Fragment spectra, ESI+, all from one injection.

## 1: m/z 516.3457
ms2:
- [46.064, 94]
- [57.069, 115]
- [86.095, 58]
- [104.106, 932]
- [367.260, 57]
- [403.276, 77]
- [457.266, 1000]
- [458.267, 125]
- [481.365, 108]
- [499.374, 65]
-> Low-mass fragments fit 104.106 C5H14NO+, 86.095 C5H12N+, 57.069 C4H9+, 46.064 C2H8N+. Commonly read as 104.106 (choline), though other structures fit. Formula: undetermined. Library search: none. Eluted at 11.7 min.

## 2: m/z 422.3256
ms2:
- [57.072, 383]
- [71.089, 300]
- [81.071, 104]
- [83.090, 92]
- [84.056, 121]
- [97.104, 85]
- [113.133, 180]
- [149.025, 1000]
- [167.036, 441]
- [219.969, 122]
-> Composition C25H44NO4+; not identified further. Eluted at 12.2 min.

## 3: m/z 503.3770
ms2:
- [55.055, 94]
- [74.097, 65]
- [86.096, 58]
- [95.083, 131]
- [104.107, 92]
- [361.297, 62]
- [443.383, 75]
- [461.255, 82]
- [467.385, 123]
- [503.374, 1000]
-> Low-mass fragments fit 104.107 C5H14NO+, 86.096 C5H12N+, 74.097 C4H12N+, 55.055 C4H7+. Commonly read as 104.107 (choline), 86.096 (leucine or isoleucine immonium), though other structures fit. Formula: undetermined. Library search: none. Eluted at 11.9 min.

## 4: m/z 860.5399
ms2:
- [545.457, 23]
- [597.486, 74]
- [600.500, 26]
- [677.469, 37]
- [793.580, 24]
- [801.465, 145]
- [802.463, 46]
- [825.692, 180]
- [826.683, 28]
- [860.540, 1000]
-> Best ion formula, uncertain: C46H80NNaO10P+. Eluted at 12.0 min.
Peaks: 801.465 = C43H71NaO10P+; 802.463 = C42H70NNaO10P+; 860.540 = precursor

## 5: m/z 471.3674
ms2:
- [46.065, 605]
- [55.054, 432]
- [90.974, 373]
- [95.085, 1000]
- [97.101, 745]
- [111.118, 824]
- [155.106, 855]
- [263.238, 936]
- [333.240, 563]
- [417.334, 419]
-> Best ion formula, uncertain: C27H51O6+. Eluted at 11.6 min.

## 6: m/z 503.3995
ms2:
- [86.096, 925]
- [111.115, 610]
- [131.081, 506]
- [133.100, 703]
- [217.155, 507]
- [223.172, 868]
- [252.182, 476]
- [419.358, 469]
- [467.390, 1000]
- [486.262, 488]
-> Low-mass fragments fit 131.081 C5H11N2O2+, 86.096 C5H12N+. Commonly read as 86.096 (leucine or isoleucine immonium), though other structures fit. Formula: undetermined. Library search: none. Eluted at 11.8 min.

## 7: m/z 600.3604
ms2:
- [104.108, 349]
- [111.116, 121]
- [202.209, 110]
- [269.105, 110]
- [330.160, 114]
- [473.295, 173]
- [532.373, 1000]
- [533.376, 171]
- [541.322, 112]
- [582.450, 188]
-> Low-mass fragments fit 111.116 C8H15+. Formula: undetermined. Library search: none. Eluted at 12.1 min.

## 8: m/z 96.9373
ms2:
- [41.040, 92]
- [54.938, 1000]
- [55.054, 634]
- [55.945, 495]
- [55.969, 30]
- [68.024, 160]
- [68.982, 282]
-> Reads as inorganic or metal-containing ion. Eluted at 12.2 min.

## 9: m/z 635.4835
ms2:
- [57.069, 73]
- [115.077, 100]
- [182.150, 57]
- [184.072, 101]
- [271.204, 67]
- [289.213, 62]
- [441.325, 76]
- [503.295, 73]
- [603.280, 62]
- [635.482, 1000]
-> Low-mass fragments fit 57.069 C4H9+. Formula: undetermined. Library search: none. Eluted at 11.9 min.

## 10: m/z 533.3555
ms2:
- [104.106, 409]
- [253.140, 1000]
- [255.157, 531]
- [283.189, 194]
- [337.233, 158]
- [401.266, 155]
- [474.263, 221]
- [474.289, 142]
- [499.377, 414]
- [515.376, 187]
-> Low-mass fragments fit 104.106 C5H14NO+. Commonly read as 104.106 (choline), though other structures fit. Formula: undetermined. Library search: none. Eluted at 11.7 min.

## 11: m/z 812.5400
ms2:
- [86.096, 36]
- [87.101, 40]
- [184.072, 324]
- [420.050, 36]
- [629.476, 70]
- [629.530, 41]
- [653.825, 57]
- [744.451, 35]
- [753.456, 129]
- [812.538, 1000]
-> Low-mass fragments fit 86.096 C5H12N+. Formula: undetermined. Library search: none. Eluted at 12.3 min.

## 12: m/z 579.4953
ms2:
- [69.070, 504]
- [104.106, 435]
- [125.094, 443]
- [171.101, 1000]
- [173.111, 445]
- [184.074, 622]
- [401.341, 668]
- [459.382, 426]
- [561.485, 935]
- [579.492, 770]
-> Losses from the precursor: H2O to 561.485. Low-mass fragments fit 104.106 C5H14NO+, 69.070 C5H9+. Commonly read as 104.106 (choline), though other structures fit. Formula: undetermined. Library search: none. Eluted at 12.3 min.

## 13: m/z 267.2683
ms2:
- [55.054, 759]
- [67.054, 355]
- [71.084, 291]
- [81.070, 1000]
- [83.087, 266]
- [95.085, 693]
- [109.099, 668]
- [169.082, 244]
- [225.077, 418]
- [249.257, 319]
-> Best ion formula, uncertain: C18H35O+. Eluted at 12.3 min.
Peaks: 55.054 = C4H7+; 67.054 = C5H7+; 71.084 = C5H11+; 81.070 = C6H9+; 83.087 = C6H11+; 95.085 = C7H11+; 249.257 = C18H33+

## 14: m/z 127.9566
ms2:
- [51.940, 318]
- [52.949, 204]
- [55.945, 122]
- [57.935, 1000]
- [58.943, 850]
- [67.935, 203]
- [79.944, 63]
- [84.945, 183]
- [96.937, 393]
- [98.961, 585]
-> Reads as inorganic or metal-containing ion. Eluted at 11.7 min.

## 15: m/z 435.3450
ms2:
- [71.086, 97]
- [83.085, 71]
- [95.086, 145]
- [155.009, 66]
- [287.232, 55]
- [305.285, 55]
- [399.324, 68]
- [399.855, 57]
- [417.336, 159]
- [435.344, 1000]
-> Losses from the precursor: 2 H2O to 399.324. Low-mass fragments fit 95.086 C7H11+, 83.085 C6H11+, 71.086 C5H11+. Formula: undetermined. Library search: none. Eluted at 12.0 min.

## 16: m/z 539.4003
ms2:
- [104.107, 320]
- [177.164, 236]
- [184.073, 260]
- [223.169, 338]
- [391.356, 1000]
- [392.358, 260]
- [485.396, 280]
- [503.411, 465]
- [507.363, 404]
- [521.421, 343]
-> Low-mass fragments fit 104.107 C5H14NO+. Commonly read as 104.107 (choline), though other structures fit. Formula: undetermined. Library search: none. Eluted at 11.9 min.

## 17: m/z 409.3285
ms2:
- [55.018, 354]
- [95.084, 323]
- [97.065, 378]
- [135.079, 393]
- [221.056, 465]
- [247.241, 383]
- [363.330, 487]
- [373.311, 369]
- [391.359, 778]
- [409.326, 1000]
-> Low-mass fragments fit 55.018 C3H3O+. Formula: undetermined. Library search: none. Eluted at 11.7 min.

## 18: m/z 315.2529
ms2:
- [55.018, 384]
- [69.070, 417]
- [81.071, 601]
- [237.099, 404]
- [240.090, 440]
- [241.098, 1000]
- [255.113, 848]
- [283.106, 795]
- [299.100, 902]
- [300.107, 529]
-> Low-mass fragments fit 69.070 C5H9+, 55.018 C3H3O+. Formula: undetermined. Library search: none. Eluted at 12.1 min.

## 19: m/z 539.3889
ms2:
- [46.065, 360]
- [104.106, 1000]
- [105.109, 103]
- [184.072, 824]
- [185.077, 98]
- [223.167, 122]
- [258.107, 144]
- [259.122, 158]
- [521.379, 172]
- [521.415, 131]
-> Losses from the precursor: H2O to 521.379. Low-mass fragments fit 104.106 C5H14NO+, 46.065 C2H8N+. Commonly read as 104.106 (choline), though other structures fit. Formula: undetermined. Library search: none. Eluted at 12.0 min.

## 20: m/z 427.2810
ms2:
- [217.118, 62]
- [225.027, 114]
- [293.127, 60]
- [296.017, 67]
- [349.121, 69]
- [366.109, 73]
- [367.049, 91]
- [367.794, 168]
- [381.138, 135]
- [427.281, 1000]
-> Formula: undetermined. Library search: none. Eluted at 12.4 min.

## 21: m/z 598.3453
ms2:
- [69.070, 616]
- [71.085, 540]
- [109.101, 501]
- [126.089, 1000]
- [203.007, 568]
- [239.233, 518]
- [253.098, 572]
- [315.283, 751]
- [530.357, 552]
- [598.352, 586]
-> Low-mass fragments fit 109.101 C8H13+, 71.085 C5H11+, 69.070 C5H9+. Formula: undetermined. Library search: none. Eluted at 11.8 min.

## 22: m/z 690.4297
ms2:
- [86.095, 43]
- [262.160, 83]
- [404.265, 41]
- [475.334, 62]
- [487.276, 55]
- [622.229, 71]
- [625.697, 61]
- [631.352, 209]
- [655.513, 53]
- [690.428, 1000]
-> Losses from the precursor: C3H9N to 631.352. Low-mass fragments fit 86.095 C5H12N+. Formula: undetermined. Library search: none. Eluted at 11.6 min.

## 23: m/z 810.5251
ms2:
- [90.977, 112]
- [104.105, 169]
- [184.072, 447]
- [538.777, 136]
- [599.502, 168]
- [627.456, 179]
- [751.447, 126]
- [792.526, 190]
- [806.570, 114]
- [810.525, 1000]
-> Best ion formula, uncertain: C44H77NO10P+. Eluted at 12.3 min.

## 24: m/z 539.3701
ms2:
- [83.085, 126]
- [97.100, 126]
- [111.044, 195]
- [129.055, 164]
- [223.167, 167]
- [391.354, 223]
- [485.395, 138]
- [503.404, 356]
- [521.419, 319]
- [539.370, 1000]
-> Low-mass fragments fit 97.100 C7H13+, 83.085 C6H11+. Formula: undetermined. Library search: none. Eluted at 11.7 min.

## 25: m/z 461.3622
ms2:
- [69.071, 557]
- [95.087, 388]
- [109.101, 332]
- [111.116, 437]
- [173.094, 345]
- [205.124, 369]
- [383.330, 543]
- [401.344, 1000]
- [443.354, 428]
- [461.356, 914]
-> Low-mass fragments fit 111.116 C8H15+, 109.101 C8H13+, 69.071 C5H9+. Formula: undetermined. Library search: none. Eluted at 12.3 min.

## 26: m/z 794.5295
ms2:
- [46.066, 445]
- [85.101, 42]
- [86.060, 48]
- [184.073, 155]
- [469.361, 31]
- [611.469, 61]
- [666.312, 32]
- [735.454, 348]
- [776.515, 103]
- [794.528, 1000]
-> Losses from the precursor: H2O to 776.515, C3H9N to 735.454. Low-mass fragments fit 86.060 C4H8NO+, 85.101 C6H13+, 46.066 C2H8N+. Formula: undetermined. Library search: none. Eluted at 12.3 min.

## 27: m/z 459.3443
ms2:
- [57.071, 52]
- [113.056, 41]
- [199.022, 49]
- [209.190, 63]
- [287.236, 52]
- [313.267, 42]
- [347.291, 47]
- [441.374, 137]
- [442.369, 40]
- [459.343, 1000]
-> Formula: undetermined. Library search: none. Eluted at 12.0 min.

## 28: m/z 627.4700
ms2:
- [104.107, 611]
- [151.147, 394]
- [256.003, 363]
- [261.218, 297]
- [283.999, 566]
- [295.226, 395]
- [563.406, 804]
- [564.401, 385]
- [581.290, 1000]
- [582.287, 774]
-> Low-mass fragments fit 151.147 C11H19+, 104.107 C5H14NO+. Commonly read as 104.107 (choline), though other structures fit. Formula: undetermined. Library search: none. Eluted at 11.8 min.

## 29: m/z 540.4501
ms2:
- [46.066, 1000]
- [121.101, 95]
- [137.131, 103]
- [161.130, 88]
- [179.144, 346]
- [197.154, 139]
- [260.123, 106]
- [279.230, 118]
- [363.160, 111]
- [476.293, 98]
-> Low-mass fragments fit 121.101 C9H13+, 46.066 C2H8N+. Formula: undetermined. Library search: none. Eluted at 12.0 min.

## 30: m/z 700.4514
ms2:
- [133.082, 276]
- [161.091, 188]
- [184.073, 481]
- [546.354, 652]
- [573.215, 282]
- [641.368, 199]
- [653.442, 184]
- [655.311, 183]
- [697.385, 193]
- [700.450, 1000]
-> Low-mass fragments fit 161.091 C6H13N2O3+. Formula: undetermined. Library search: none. Eluted at 12.0 min.

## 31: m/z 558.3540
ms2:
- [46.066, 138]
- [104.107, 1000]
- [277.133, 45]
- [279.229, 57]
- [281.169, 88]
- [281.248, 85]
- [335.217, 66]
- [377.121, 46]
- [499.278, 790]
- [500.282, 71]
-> A weak lead: LPC 19:1, C27H54NO7P, [M+Na]+. Eluted at 11.7 min.
Peaks: 46.066 = C2H8N+; 104.107 = C5H14NO+; 279.229 = C16H32NaO2+; 281.248 = C18H33O2+; 335.217 = C18H32NaO4+; 499.278 = C24H45NaO7P+

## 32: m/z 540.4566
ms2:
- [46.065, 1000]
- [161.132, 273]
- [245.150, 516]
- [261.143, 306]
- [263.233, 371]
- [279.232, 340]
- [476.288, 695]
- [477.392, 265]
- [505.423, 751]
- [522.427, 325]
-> Low-mass fragments fit 46.065 C2H8N+. Formula: undetermined. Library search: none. Eluted at 12.1 min.

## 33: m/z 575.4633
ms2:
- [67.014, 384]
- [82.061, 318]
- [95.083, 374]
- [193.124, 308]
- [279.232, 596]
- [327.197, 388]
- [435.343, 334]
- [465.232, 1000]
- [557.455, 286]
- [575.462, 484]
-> Losses from the precursor: H2O to 557.455. Formula: undetermined. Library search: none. Eluted at 11.8 min.

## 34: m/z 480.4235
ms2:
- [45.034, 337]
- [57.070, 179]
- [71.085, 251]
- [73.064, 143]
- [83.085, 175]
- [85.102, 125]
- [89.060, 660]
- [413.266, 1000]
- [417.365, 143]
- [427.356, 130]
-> Low-mass fragments fit 89.060 C4H9O2+, 85.102 C6H13+, 83.085 C6H11+, 71.085 C5H11+, 57.070 C4H9+, 45.034 C2H5O+. Commonly read as 89.060 (polyethylene glycol unit), though other structures fit. Formula: undetermined. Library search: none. Eluted at 12.1 min.

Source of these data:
Species: Homo sapiens
Mass spectrometer: 6545 Q-TOF LC/MS
Dose: 5 uL injection
Method: reversed-phase LC
Data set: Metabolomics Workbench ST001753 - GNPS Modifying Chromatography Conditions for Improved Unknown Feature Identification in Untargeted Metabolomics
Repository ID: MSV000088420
